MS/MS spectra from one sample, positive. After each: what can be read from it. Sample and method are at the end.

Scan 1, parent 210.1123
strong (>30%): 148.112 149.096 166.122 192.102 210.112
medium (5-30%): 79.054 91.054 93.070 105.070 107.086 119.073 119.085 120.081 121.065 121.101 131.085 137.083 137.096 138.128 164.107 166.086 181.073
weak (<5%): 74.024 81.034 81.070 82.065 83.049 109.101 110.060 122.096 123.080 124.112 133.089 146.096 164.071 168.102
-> [M+H]+ of C11H15NO3; probably CCC1C2=CCCN3C(=O)OC(C1O)C23 or a near isomer. Confidence 0.79. RT 0.8 min.
Peak formulas, by exact mass: 210.112 = precursor; 192.102 = C11H14NO2+ loss of H2O; 181.073 = C9H11NO3+•; 168.102 = C9H14NO2+ loss of C2H2O; 166.122 = C10H16NO+ loss of CO2; 166.086 = C9H12NO2+ loss of C2H4O; 164.107 = C10H14NO+ loss of CH2O2; 149.096 = C10H13O+ loss of CH3NO2; 148.112 = C10H14N+ loss of CH2O3; 146.096 = C10H12N+ loss of CH2O2 + H2O; 138.128 = C9H16N+ loss of C2O3; 137.096 = C9H13O+ loss of C2H3NO2; 137.083 = C8H11NO+•; 131.085 = C10H11+ loss of CH5NO3; 124.112 = C8H14N+ loss of C3H2O3; 122.096 = C8H12N+ loss of C3H4O3; 121.101 = C9H13+ loss of C2H3NO3; 121.065 = C8H9O+ loss of C3H7NO2; 120.081 = C8H10N+ loss of C3H6O3; 119.085 = C9H11+ loss of C2H5NO3; 107.086 = C8H11+ loss of C3H5NO3; 105.070 = C8H9+ loss of C3H7NO3; 93.070 = C7H9+ loss of C4H7NO3; 91.054 = C7H7+ loss of C4H9NO3; 81.034 = C5H5O+ loss of C6H11NO2; 79.054 = C6H7+ loss of C5H9NO3
Candidates for C11H15NO3 [M+H]+, with the chance of each: CCC1C2=CCCN3C(=O)OC(C1O)C23 41%; none of these 59%

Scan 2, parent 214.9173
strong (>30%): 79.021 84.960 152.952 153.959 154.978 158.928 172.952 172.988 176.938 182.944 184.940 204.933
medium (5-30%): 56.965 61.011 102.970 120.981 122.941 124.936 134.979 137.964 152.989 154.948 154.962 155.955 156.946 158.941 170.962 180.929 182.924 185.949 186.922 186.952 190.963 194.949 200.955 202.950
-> Reads as inorganic or metal-containing ion. Confidence 0.65. RT 0.5 min.

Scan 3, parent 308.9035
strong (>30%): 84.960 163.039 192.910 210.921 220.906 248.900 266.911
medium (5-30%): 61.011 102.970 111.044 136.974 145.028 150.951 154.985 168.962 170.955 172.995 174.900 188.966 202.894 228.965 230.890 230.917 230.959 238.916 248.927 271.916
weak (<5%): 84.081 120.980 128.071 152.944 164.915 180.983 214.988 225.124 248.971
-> Ion formula probably C6H7BrNaO6S+. Confidence 0.67. RT 0.5 min.
Peak formulas, by exact mass: 248.900 = C4H3BrNaO6+ loss of C2H4S; 238.916 = C3H5BrNaO6+ loss of C3H2S; 230.890 = C4HBrNaO5+ loss of C2H6OS; 220.906 = C3H3BrNaO5+ loss of C3H4OS; 210.921 = C2H5BrNaO5+ loss of C4H2OS; 202.894 = C3HBrNaO4+ loss of C3H6O2S; 192.910 = C2H3BrNaO4+ loss of C4H4O2S; 174.900 = C2HBrNaO3+ loss of C4H6O3S; 111.044 = C6H7O2+ loss of BrNaO4S; 61.011 = C2H5S+

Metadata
Mass spectrometer: Q Exactive
Study design: A library of natural product samples arranged in multi-well plates was profiled by LC-MS/MS in positive mode on a Q Exactive for GNPS spectral library building. No treatment comparison is designed.
Preparation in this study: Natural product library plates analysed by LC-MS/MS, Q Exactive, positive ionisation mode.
Material: natural product library plate
Method: Q Exactive, positive mode
Data set: NIH NPAC ACONN Natural Products - Q-Exactive - Positive
Keywords: Natural Products
Repository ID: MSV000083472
